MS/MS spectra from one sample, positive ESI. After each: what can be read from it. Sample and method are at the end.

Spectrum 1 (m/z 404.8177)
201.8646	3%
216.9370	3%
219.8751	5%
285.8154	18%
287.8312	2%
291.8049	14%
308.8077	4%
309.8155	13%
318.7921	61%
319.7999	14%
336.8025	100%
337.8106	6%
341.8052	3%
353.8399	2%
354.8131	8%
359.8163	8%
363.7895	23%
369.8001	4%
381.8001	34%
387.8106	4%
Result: Likely inorganic or metal-containing ion. (p = 0.80). Retention 33.8 min.

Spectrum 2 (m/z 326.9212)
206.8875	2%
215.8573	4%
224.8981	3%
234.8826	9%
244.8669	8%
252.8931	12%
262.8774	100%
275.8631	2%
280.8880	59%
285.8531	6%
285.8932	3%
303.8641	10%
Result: Likely inorganic or metal-containing ion. (p = 0.80). Retention 33.8 min.

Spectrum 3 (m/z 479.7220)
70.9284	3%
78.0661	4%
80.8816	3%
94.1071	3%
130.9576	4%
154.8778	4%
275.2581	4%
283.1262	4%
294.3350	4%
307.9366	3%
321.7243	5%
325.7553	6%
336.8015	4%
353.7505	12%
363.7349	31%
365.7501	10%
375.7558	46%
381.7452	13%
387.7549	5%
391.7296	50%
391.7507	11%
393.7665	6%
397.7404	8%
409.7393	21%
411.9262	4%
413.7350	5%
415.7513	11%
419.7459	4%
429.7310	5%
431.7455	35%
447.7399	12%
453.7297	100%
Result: Likely inorganic or metal-containing ion. (p = 0.80). Retention 33.8 min.

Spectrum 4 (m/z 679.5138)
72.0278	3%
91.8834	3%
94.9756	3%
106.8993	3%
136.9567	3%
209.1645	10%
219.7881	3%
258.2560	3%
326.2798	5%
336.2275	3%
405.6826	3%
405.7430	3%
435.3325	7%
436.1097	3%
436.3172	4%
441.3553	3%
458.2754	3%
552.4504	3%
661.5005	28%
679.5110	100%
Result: No annotation. Retention 33.8 min.

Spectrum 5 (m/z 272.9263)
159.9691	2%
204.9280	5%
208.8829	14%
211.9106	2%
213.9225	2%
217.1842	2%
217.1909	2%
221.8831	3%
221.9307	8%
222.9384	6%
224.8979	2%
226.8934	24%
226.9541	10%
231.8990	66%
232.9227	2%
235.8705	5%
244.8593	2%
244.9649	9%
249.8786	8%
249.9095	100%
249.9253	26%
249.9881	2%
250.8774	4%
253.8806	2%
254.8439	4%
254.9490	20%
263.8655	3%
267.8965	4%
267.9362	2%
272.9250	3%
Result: Likely inorganic or metal-containing ion. (p = 0.80). Retention 33.8 min.

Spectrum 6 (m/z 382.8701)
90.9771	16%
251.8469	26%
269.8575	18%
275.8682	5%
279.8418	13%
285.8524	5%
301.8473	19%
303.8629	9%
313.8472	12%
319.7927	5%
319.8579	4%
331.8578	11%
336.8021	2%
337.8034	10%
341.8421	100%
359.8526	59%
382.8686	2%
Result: Likely inorganic or metal-containing ion. (p = 0.80). Retention 33.8 min.

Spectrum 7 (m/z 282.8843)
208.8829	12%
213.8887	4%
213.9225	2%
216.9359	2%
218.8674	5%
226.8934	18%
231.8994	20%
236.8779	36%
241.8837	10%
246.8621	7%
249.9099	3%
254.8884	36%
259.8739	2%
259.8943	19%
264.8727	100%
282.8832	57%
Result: Likely inorganic or metal-containing ion. (p = 0.80). Retention 33.8 min.

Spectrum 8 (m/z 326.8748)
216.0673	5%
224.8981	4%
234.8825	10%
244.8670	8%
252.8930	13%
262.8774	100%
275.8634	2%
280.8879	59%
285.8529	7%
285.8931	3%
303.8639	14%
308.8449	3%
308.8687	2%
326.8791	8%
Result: Likely inorganic or metal-containing ion. (p = 0.80). Retention 33.8 min.

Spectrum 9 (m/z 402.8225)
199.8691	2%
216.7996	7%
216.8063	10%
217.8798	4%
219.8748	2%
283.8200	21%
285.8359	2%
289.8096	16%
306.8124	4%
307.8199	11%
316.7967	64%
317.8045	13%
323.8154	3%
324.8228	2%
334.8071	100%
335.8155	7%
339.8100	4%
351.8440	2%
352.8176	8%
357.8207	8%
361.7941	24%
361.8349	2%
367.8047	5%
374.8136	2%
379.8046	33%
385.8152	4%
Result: Likely inorganic or metal-containing ion. (p = 0.80). Retention 33.8 min.

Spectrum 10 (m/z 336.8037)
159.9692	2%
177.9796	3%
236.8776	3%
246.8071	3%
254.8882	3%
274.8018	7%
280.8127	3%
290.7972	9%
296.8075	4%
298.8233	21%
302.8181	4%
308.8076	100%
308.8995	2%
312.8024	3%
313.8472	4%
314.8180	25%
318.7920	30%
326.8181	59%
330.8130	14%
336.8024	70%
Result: Likely inorganic or metal-containing ion. (p = 0.80). Retention 33.8 min.

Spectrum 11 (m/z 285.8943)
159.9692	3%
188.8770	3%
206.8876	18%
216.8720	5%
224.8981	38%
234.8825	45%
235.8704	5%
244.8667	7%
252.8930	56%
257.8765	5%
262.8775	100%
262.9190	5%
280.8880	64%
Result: Likely inorganic or metal-containing ion. (p = 0.80). Retention 33.8 min.

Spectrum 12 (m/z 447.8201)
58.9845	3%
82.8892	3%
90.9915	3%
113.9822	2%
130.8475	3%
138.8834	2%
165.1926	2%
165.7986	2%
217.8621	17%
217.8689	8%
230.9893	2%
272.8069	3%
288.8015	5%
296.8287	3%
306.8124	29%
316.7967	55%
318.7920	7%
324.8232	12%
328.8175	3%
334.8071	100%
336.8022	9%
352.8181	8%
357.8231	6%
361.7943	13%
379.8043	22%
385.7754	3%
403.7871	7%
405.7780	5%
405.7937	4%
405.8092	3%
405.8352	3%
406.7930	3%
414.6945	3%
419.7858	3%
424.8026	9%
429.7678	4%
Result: Likely inorganic or metal-containing ion. (p = 0.80). Retention 33.8 min.

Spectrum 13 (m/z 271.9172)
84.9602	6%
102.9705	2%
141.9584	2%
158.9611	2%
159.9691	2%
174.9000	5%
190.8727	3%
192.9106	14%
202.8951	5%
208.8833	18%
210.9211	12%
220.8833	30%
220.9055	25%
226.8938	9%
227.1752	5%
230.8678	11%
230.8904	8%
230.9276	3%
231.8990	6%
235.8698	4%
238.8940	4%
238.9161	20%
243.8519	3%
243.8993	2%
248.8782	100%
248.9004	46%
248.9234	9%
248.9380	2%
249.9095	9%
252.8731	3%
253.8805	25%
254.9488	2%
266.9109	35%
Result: Likely inorganic or metal-containing ion. (p = 0.80). Retention 33.8 min.

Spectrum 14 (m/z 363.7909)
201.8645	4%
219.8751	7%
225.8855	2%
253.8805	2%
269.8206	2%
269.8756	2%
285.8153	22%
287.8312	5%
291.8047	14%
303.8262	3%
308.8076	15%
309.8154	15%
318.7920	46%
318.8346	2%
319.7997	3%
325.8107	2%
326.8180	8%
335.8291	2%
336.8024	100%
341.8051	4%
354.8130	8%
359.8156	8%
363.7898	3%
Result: Likely inorganic or metal-containing ion. (p = 0.80). Retention 33.8 min.

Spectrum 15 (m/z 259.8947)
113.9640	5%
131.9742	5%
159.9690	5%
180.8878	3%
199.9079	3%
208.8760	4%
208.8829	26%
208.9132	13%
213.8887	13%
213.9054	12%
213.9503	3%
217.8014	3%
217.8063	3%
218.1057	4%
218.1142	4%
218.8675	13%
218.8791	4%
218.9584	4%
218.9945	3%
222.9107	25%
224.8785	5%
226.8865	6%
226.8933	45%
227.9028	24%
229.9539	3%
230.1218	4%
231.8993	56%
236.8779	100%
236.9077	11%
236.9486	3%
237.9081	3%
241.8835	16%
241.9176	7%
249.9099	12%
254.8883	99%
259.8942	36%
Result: Likely inorganic or metal-containing ion. (p = 0.80). Retention 33.8 min.

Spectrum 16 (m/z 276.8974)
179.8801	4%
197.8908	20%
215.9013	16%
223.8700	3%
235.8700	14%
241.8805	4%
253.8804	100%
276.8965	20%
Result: Likely inorganic or metal-containing ion. (p = 0.80). Retention 33.9 min.

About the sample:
Sample origin: Euploea core
MS platform: Q Exactive
Study design: Untargeted metabolomics of a gut segment (midgut, MG1) from the butterfly Euploea core.
Study: Euploeacore ECMG1gutsegment untargeted mzxml
